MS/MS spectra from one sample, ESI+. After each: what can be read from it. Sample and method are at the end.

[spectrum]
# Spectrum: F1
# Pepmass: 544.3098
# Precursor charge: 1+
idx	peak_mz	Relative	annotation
1	84.081	81	C5H10N+
2	86.060	148	C4H8NO+
3	127.087	62	C6H11N2O+
4	129.102	164	C6H13N2O+
5	143.082	77	C6H11N2O2+
6	143.118	73	C7H15N2O+
7	147.113	67	C6H15N2O2+
8	171.077	123	C7H11N2O3+
9	186.124	87	C8H16N3O2+
10	204.135	241	C8H18N3O3+
11	228.099	118
12	229.119	62
13	246.109	103
14	261.156	211	C10H21N4O4+
15	271.140	51	C11H19N4O4+
16	356.193	71	C15H26N5O5+
17	374.204	999	C15H28N5O6+
18	544.309	147	precursor
Result: Tentative composition C23H42N7O8+. Observed at 73 s.

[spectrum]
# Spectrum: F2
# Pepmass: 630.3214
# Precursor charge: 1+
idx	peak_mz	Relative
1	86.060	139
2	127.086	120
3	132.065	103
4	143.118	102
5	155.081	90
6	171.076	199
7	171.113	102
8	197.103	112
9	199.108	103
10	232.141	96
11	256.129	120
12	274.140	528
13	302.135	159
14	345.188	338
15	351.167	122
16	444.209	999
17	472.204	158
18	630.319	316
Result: By mass alone: 171.113 C8H15N2O2+, 171.076 C7H11N2O3+, 155.081 C7H11N2O2+, 143.118 C7H15N2O+, 132.065 C5H10NO3+, 127.086 C6H11N2O+, 86.060 C4H8NO+. No confident formula. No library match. Observed at 74 s.

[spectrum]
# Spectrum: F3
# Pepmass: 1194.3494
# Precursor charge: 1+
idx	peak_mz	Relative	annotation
1	128.071	220	C6H10NO2+
2	138.055	111
3	173.092	975	C7H13N2O3+
4	239.103	277	C11H15N2O4+
5	244.129	84	C10H18N3O4+
6	284.125	123
7	301.140	80
8	302.135	722
9	328.151	81
10	333.177	221
11	373.172	227
12	445.193	278
13	462.220	223
14	498.219	96
15	516.229	556
16	605.277	829
17	701.298	341
18	790.344	999
Result: Tentatively CC(=O)NC1C(OP(=O)(O)OP(=O)(O)OCC2OC(n3ccc(=O)[nH]c3=O)C(O)C2O)OC(CO)C(O)C1OC(C)C(=O)NC(C)C(=O)NC(CCC(=O)NC(CCCC(N)C(=O)O)C(=O)NC(C)C(=O)NC(C)C(=O)O)C(=O)O or a related isomer (C41H65N9O28P2, [M+H]+). Observed at 74 s.
Candidates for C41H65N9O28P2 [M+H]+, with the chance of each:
  CC(=O)NC1C(OP(=O)(O)OP(=O)(O)OCC2OC(n3ccc(=O)[nH]c3=O)C(O)C2O)OC(CO)C(O)C1OC(C)C(=O)NC(C)C(=O)NC(CCC(=O)NC(CCCC(N)C(=O)O)C(=O)NC(C)C(=O)NC(C)C(=O)O)C(=O)O (0.41)
  CC(=O)NC1C(OP(=O)(O)OP(=O)(O)OCC2OC(n3ccc(=O)[nH]c3=O)C(O)C2O)OC(CO)C(O)C1OC(C)C(=O)NC(C)C(=O)NC(CCC(=O)O)C(=O)NC(CCCC(N)C(=O)O)C(=O)NC(C)C(=O)NC(C)C(=O)O (0.07)
  CC(=O)NC1C(OP(=O)(O)OP(=O)(O)OCC2OC(n3ccc(=O)[nH]c3=O)C(O)C2O)OC(CO)C(O)C1OC(C)C(=O)NC(C)C(=O)NC(CCC(=O)NC(CCCC(N)C(=O)NC(C)C(=O)NC(C)C(=O)O)C(=O)O)C(=O)O (0.03)
  none of these (0.49)

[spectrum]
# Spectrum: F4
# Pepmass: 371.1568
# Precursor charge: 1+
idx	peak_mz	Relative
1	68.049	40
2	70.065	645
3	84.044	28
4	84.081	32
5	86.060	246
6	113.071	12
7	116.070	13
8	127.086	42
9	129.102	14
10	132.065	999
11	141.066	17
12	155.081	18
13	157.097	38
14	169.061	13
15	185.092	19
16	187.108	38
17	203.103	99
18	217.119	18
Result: By mass alone: 132.065 C5H10NO3+, 86.060 C4H8NO+, 70.065 C4H8N+. Often a marker: 70.065 (proline immonium); isomers are possible. Tentative formulas, best first: C15H23N4O7+ 0.43. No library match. Observed at 75 s.

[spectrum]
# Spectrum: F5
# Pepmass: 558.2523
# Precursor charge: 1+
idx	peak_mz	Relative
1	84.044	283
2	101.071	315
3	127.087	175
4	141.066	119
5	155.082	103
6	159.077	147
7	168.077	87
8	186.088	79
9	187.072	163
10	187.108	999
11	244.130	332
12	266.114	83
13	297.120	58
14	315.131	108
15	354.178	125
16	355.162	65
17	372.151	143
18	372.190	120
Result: By mass alone: 168.077 C7H10N3O2+, 159.077 C6H11N2O3+, 155.082 C7H11N2O2+, 141.066 C6H9N2O2+, 127.087 C6H11N2O+, 101.071 C4H9N2O+, 84.044 C4H6NO+. Often a marker: 84.044 (glutamate or glutamine fragment); isomers are possible. Tentative formulas, best first: C21H40N3O14+ 0.18. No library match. Observed at 76 s.

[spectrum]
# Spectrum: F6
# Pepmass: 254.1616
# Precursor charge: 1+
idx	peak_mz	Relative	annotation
1	70.065	158	C4H8N+
2	97.076	17
3	98.060	123	C5H8NO+
4	112.087	12
5	122.097	12
6	125.071	155	C6H9N2O+
7	166.134	21
8	167.118	194	C9H15N2O+ loss of C2H5N3O
9	194.129	101	C10H16N3O+ loss of CH4N2O
10	195.113	999	C10H15N2O2+ loss of CH5N3
11	237.135	17
12	254.161	176	precursor
Result: Tentatively Verpacamide A, NC(N)=NCCCC1NC(=O)C2CCCN2C1=O or a related isomer (C11H19N5O2, [M+H]+). Class: Carboxylic acids and derivatives. Observed at 77 s.
Candidates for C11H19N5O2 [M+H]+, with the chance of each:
  Verpacamide A, NC(N)=NCCCC1NC(=O)C2CCCN2C1=O (0.60)
  none of these (0.40)

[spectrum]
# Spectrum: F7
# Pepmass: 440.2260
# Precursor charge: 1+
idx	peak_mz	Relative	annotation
1	70.065	999	C4H8N+
2	112.087	33
3	115.087	67	C5H11N2O+
4	116.071	42	C5H10NO2+
5	127.087	209	C6H11N2O+
6	132.066	52	C5H10NO3+
7	140.082	70	C6H10N3O+
8	155.081	101	C7H11N2O2+
9	158.092	99	C6H12N3O2+
10	175.119	95	C6H15N4O2+
11	194.093	52	C9H12N3O2+
12	212.140	60	C10H18N3O2+
13	229.119	252	C10H17N2O4+
14	237.135	35
15	255.145	216	C11H19N4O3+
16	286.140	38
17	309.156	34
18	440.225	263	precursor
Result: Ion C18H30N7O6+, likely [M+H]+ of C18H29N7O6; structure open. Class: Polypeptides. Observed at 77 s.
Candidates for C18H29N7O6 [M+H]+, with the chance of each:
  N=C(N)NCCCC(NC(=O)C1CCCN1C(=O)CNC(=O)C1CCC(=O)N1)C(=O)O (in silico) (0.16)
  none of these (0.84)

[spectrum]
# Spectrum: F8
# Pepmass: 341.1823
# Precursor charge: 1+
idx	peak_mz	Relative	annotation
1	70.065	999	C4H8N+
2	116.071	16
3	127.087	279	C6H11N2O+
4	141.102	15
5	153.102	45	C8H13N2O+
6	155.081	157	C7H11N2O2+
7	173.092	13
8	187.108	538	C8H15N2O3+
9	244.129	95	C10H18N3O4+ loss of C5H7NO
10	270.145	12
11	341.182	15	precursor
Result: [M+H]+ of C15H24N4O5; probably CC(NC(=O)C1CCCN1C(=O)CNC(=O)C1CCCN1)C(=O)O or a near isomer. Class: Polypeptides. Observed at 77 s.
Candidates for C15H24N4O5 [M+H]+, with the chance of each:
  CC(NC(=O)C1CCCN1C(=O)CNC(=O)C1CCCN1)C(=O)O (0.76)
  none of these (0.24)

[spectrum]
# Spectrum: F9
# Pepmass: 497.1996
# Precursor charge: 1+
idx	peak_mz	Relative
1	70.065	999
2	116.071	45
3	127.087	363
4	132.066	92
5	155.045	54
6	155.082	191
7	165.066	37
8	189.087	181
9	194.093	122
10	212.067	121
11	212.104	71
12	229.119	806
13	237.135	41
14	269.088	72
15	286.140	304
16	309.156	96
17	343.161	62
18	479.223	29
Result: By mass alone: 155.082 C7H11N2O2+, 155.045 C6H7N2O3+, 132.066 C5H10NO3+, 127.087 C6H11N2O+, 70.065 C4H8N+. Often a marker: 70.065 (proline immonium); isomers are possible. Tentative formulas, best first: C20H29N6O9+ 0.15. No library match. Observed at 77 s.

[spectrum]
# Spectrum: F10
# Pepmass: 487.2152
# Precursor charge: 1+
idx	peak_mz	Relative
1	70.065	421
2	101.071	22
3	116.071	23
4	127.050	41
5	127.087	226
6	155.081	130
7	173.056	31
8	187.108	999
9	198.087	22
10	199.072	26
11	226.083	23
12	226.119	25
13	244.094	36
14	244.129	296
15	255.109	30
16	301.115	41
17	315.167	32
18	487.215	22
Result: By mass alone: 155.081 C7H11N2O2+, 127.087 C6H11N2O+, 70.065 C4H8N+. Often a marker: 70.065 (proline immonium); isomers are possible. Tentative formulas, best first: C19H31N6O9+ 0.23. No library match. Observed at 80 s.

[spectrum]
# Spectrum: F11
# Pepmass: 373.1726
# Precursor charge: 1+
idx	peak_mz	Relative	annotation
1	70.065	999	C4H8N+
2	84.044	65	C4H6NO+
3	86.096	14
4	90.055	74	C3H8NO2+
5	102.055	50	C4H8NO2+
6	116.071	25
7	127.087	870	C6H11N2O+
8	137.071	14
9	141.066	13
10	155.081	284	C7H11N2O2+
11	169.061	17
12	187.071	16
13	199.108	36
14	201.087	103	C8H13N2O4+
15	227.103	28
16	256.129	28
17	284.124	48	C12H18N3O5+ loss of C3H7NO2
18	316.150	19
Result: Ion C15H25N4O7+, likely [M+H]+ of C15H24N4O7; structure open. Class: Polypeptides. Observed at 80 s.
Candidates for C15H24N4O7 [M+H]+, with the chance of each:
  CC(NC(=O)C(CCC(=O)O)NC(=O)C1CCCN1C(=O)CN)C(=O)O (in silico) (0.08)
  CC(NC(=O)CNC(=O)C1CCCN1C(=O)C(N)CCC(=O)O)C(=O)O (in silico) (0.03)
  none of these (0.89)

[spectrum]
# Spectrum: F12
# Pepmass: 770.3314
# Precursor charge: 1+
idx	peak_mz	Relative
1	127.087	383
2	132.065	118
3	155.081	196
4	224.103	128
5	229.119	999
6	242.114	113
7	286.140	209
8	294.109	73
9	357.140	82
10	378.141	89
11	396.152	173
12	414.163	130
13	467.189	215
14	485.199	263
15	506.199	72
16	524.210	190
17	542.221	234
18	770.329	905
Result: By mass alone: 155.081 C7H11N2O2+, 132.065 C5H10NO3+, 127.087 C6H11N2O+. No confident formula. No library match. Observed at 85 s.

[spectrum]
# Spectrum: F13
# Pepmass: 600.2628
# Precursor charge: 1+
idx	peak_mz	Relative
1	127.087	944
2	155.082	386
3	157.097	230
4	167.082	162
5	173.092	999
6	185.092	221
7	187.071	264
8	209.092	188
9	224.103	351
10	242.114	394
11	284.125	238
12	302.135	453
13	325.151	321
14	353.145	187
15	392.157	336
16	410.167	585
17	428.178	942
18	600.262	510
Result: By mass alone: 173.092 C7H13N2O3+, 167.082 C8H11N2O2+, 157.097 C7H13N2O2+, 155.082 C7H11N2O2+, 127.087 C6H11N2O+. Tentative formulas, best first: C23H42N3O15+ 0.32. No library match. Observed at 86 s.

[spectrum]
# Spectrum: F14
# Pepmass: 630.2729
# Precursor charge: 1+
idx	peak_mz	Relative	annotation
1	115.087	193	C5H11N2O+
2	127.087	481	C6H11N2O+
3	155.081	319	C7H11N2O2+
4	199.108	377	C9H15N2O3+
5	203.103	999	C8H15N2O4+
6	227.103	751	C10H15N2O4+
7	242.114	457	C10H16N3O4+
8	260.124	501	C10H18N3O5+
9	284.125	877
10	325.151	281	C14H21N4O5+
11	343.161	214
12	353.146	323
13	371.156	524	C15H23N4O7+
14	410.167	361
15	428.178	532
16	468.209	134
17	486.219	619	C20H32N5O9+
18	630.272	299	precursor
Result: Ion C25H40N7O12+, likely [M+H]+ of C25H39N7O12; structure open. A better scan would help confirm this. Observed at 86 s.
Candidates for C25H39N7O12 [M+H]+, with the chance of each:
  CC(O)C(NC(=O)C1CCCN1C(=O)CNC(=O)C1CC(O)CN1C(=O)C(CCC(=O)O)NC(=O)CN)C(=O)NCC(=O)O (in silico) (0.12)
  none of these (0.88)

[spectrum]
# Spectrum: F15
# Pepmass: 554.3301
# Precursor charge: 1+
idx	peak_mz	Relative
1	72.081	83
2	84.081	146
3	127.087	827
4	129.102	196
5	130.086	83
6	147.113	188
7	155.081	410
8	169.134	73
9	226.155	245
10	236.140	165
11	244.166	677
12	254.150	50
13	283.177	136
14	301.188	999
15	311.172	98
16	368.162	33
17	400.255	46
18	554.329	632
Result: By mass alone: 169.134 C9H17N2O+, 155.081 C7H11N2O2+, 147.113 C6H15N2O2+, 130.086 C6H12NO2+, 129.102 C6H13N2O+, 127.087 C6H11N2O+, 84.081 C5H10N+, 72.081 C4H10N+. Tentative formulas, best first: C24H48N3O11+ 0.11. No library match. Observed at 88 s.

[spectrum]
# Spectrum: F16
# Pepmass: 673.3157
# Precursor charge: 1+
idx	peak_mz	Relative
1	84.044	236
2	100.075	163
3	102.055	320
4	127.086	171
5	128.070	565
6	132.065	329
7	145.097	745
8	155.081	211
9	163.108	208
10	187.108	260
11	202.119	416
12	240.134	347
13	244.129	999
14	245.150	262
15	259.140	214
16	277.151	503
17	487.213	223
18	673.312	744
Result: By mass alone: 163.108 C6H15N2O3+, 155.081 C7H11N2O2+, 145.097 C6H13N2O2+, 132.065 C5H10NO3+, 128.070 C6H10NO2+, 127.086 C6H11N2O+, 102.055 C4H8NO2+, 100.075 C5H10NO+, 84.044 C4H6NO+. Often a marker: 84.044 (glutamate or glutamine fragment); isomers are possible. No confident formula. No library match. Observed at 89 s.

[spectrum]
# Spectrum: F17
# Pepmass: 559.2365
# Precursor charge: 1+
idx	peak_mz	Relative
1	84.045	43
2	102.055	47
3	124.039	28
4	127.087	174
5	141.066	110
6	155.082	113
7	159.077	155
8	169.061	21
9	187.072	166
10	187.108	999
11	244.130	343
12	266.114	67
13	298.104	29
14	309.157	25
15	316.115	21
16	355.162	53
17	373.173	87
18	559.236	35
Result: By mass alone: 159.077 C6H11N2O3+, 155.082 C7H11N2O2+, 141.066 C6H9N2O2+, 127.087 C6H11N2O+. No confident formula. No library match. Observed at 90 s.

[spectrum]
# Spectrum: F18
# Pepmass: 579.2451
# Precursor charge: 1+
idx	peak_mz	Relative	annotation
1	74.024	62	C2H4NO2+
2	75.026	79	C3H7S+
3	129.102	92	C6H13N2O+
4	141.066	75	C6H9N2O2+
5	159.076	119	C6H11N2O3+
6	166.053	999	C5H12NO3S+
7	187.071	181	C7H11N2O4+
8	213.124	96	C10H17N2O3+
9	241.119	143	C11H17N2O4+
10	258.109	127	C10H16N3O5+
11	265.122	286
12	312.156	97	C14H22N3O5+
13	315.130	146	C12H19N4O6+
14	322.143	155
15	368.193	71	C16H26N5O5+
16	386.204	209	C16H28N5O6+
17	393.181	203	C15H29N4O6S+
18	414.199	229	C17H28N5O7+
Result: Ion C22H39N6O10S+, likely [M+H]+ of C22H38N6O10S; structure open. Observed at 90 s.

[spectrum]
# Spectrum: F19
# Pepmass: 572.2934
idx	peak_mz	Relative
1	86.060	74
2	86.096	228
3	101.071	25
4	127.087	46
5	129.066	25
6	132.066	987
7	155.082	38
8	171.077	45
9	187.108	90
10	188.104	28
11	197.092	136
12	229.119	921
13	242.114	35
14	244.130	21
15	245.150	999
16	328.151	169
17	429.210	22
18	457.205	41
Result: By mass alone: 132.066 C5H10NO3+, 86.096 C5H12N+, 86.060 C4H8NO+. Often a marker: 86.096 (leucine or isoleucine immonium); isomers are possible. No confident formula. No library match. Observed at 90 s.

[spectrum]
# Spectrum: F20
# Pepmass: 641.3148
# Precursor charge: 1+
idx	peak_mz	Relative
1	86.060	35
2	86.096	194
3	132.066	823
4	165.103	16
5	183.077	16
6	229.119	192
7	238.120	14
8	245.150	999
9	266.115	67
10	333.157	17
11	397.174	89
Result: By mass alone: 132.066 C5H10NO3+, 86.096 C5H12N+. Often a marker: 86.096 (leucine or isoleucine immonium); isomers are possible. No confident formula. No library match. Observed at 90 s.

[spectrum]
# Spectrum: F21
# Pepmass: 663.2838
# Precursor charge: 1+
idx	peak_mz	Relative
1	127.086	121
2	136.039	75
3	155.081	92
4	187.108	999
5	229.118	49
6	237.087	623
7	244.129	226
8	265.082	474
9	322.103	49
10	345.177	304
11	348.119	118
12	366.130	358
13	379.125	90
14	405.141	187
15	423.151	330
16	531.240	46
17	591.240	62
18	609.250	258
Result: Losses from the precursor: 3 H2O to 609.250. By mass alone: 155.081 C7H11N2O2+, 127.086 C6H11N2O+. Tentative formulas, best first: C26H43N6O14+ 0.38. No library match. Observed at 91 s.

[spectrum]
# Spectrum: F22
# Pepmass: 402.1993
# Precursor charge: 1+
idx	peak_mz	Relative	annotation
1	70.029	87	C3H4NO+
2	70.065	999	C4H8N+
3	104.071	157	C4H10NO2+
4	127.050	36
5	127.087	762	C6H11N2O+
6	139.087	29
7	145.061	52	C5H9N2O3+
8	155.081	246	C7H11N2O2+
9	157.097	45	C7H13N2O2+
10	161.092	85	C6H13N2O3+
11	167.082	28
12	185.092	39
13	197.092	66	C9H13N2O3+
14	224.103	65	C10H14N3O3+
15	230.114	49	C9H16N3O4+
16	242.114	140	C10H16N3O4+
17	281.125	32
18	299.135	28
Result: Ion C16H28N5O7+, likely [M+H]+ of C16H27N5O7; structure open. Observed at 92 s.

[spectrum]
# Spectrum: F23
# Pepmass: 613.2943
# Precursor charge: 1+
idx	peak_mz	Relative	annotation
1	110.071	121	C5H8N3+
2	127.086	392	C6H11N2O+
3	141.102	148	C7H13N2O+
4	155.081	294	C7H11N2O2+
5	157.097	187	C7H13N2O2+
6	169.097	205	C8H13N2O2+
7	185.092	156	C8H13N2O3+
8	224.103	209	C10H14N3O3+
9	226.119	280	C10H16N3O3+
10	242.114	225	C10H16N3O4+
11	244.129	999	C10H18N3O4+
12	295.140	120
13	301.151	654
14	313.151	198
15	352.162	207	C15H22N5O5+
16	370.173	265	C15H24N5O6+
17	485.235	725	C20H33N6O8+
18	613.293	407	precursor
Result: Ion C25H41N8O10+, likely [M+H]+ of C25H40N8O10; structure open. Class: Polypeptides. Observed at 92 s.

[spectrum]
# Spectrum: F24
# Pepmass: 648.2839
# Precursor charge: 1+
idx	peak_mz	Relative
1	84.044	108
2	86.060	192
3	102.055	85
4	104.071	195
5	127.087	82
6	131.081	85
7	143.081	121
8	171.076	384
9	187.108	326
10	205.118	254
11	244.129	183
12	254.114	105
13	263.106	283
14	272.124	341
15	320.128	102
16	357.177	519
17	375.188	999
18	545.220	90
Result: By mass alone: 171.076 C7H11N2O3+, 143.081 C6H11N2O2+, 131.081 C5H11N2O2+, 127.087 C6H11N2O+, 104.071 C4H10NO2+, 102.055 C4H8NO2+, 86.060 C4H8NO+, 84.044 C4H6NO+. Tentative formulas, best first: C25H42N7O13+ 0.22. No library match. Observed at 94 s.

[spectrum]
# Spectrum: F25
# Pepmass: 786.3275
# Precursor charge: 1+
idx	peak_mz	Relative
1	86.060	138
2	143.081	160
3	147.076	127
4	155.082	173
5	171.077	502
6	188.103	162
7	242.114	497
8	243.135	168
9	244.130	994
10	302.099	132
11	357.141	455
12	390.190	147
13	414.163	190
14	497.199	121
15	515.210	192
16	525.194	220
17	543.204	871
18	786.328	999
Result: By mass alone: 171.077 C7H11N2O3+, 155.082 C7H11N2O2+, 147.076 C5H11N2O3+, 143.081 C6H11N2O2+, 86.060 C4H8NO+. No confident formula. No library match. Observed at 95 s.

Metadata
Sample origin: Burkholderia
MS platform: Orbitrap ID-X
Method: Orbitrap ID-X LC-MS/MS
Extract: methanol pellet extraction
Medium: 2S4G
Data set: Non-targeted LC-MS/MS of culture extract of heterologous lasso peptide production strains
